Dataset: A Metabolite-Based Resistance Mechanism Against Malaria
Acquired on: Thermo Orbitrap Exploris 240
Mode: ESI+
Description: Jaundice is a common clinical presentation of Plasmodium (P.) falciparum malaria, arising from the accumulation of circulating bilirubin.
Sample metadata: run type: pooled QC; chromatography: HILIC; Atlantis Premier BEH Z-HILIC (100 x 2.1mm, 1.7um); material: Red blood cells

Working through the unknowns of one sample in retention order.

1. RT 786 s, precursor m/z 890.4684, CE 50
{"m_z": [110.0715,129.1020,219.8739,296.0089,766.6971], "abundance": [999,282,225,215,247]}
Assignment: By mass alone: 129.1020 C6H13N2O+, 110.0715 C5H8N3+. Possible markers: 110.0715 (histidine immonium). No formula scored well. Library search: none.

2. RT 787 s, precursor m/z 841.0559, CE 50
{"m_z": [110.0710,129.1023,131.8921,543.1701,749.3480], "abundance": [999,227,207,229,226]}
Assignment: By mass alone: 129.1023 C6H13N2O+, 110.0710 C5H8N3+. Possible markers: 110.0710 (histidine immonium). No formula scored well. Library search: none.

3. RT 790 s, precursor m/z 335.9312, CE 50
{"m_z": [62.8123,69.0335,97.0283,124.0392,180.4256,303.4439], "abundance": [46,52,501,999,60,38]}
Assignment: Likely inorganic or metal-containing ion. A better scan would help confirm this. Confidence 0.78. The spectrum may be mixed.

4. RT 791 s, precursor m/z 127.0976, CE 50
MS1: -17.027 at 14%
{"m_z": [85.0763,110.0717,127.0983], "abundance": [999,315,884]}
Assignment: Likely formula C5H10N4 ([M+H]+, ion C5H11N4+). Confidence 0.86.
Candidates for C5H10N4 [M+H]+, with the chance of each: 2-(3-cyanopropyl)guanidine, N#CCCCN=C(N)N 0.49; 5,6-dihydro-1H-pyridazine-2-carboximidamide, N=C(N)N1C=CCCN1 0.04; not listed 0.47
Peak formulas, by exact mass: 85.0763 C4H9N2+ (CH2N2 lost); 110.0717 C5H8N3+ (NH3 lost); 127.0983 precursor

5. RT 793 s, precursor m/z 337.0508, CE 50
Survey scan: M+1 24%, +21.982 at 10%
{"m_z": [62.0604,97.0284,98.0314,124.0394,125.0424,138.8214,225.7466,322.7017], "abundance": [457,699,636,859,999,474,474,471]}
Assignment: Best ion formula, uncertain: C11H15NO9P+. The selected precursor is its M+1 isotope peak.

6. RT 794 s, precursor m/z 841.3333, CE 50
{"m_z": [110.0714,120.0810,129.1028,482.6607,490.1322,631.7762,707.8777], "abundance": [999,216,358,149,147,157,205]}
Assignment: By mass alone: 120.0810 C8H10N+, 110.0714 C5H8N3+. Possible markers: 120.0810 (phenylalanine immonium), 110.0714 (histidine immonium). No formula scored well. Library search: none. The spectrum may be mixed.

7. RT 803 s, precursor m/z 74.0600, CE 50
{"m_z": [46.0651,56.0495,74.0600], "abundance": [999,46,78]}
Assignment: Tentatively Dimethylformamide, CN(C)C=O (C3H7NO, [M+H]+). Confidence 0.53. The spectrum may be mixed.
Candidates for C3H7NO [M+H]+, with the chance of each: Dimethylformamide, CN(C)C=O 0.53; N-Methylacetamide, CNC(C)=O 0.13; Aminoacetone, CC(=O)CN 0.04; Propanamide, CCC(N)=O 0.03; not listed 0.27
Peak formulas, by exact mass: 46.0651 C2H8N+ (CO lost); 56.0495 C3H6N+ (H2O lost); 74.0600 precursor

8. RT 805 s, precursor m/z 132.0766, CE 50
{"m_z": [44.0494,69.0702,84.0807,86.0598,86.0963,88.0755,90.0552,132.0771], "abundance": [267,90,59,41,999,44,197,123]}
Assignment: The ion is C4H10N3O2+. Some main peaks are unassigned, so the spectrum may be mixed. The spectrum may be mixed.

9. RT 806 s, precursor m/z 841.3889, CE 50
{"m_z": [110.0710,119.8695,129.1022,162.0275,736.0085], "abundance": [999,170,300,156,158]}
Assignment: By mass alone: 129.1022 C6H13N2O+, 110.0710 C5H8N3+. Possible markers: 110.0710 (histidine immonium). No formula scored well. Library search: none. The spectrum may be mixed.

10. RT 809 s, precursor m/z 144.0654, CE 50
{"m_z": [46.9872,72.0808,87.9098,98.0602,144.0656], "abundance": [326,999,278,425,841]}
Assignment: Likely formula C6H9NO3 ([M+H]+, ion C6H10NO3+). Confidence 0.85. The spectrum may be mixed.
Candidates for C6H9NO3 [M+H]+, with the chance of each: Trimethadione, CN1C(=O)OC(C)(C)C1=O 0.38; not listed 0.62
Peak formulas, by exact mass: 72.0808 C4H10N+ (C2O3 lost); 98.0602 C5H8NO+ (CH2O2 lost); 144.0656 precursor

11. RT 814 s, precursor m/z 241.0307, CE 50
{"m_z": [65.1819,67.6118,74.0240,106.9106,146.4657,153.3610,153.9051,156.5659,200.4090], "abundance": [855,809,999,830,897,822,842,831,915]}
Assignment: [M+H]+ of C6H12N2O4S2, probably Cystine, NC(CSSCC(N)C(=O)O)C(=O)O. Some main peaks are unassigned, so the spectrum may be mixed.

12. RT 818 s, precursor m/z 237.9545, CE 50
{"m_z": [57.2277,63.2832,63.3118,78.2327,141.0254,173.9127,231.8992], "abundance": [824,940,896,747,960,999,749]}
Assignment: Likely inorganic or metal-containing ion. A better scan would help confirm this. Confidence 0.78.

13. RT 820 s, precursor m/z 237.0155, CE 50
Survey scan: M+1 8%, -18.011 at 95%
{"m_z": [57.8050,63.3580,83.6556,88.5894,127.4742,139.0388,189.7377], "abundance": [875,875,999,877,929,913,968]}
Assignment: The ion is C7H10O7P+. A better scan would help confirm this. Some main peaks are unassigned, so the spectrum may be mixed.

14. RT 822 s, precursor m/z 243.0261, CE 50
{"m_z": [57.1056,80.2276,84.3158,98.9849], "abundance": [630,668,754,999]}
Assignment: The ion is C6H12O8P+. A better scan would help confirm this. Some main peaks are unassigned, so the spectrum may be mixed.

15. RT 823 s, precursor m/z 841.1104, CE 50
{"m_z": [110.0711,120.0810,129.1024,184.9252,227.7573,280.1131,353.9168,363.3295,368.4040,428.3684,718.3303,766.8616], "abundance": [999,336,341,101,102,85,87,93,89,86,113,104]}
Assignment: By mass alone: 129.1024 C6H13N2O+, 120.0810 C8H10N+, 110.0711 C5H8N3+. Possible markers: 120.0810 (phenylalanine immonium), 110.0711 (histidine immonium). No formula scored well. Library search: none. The spectrum may be mixed.
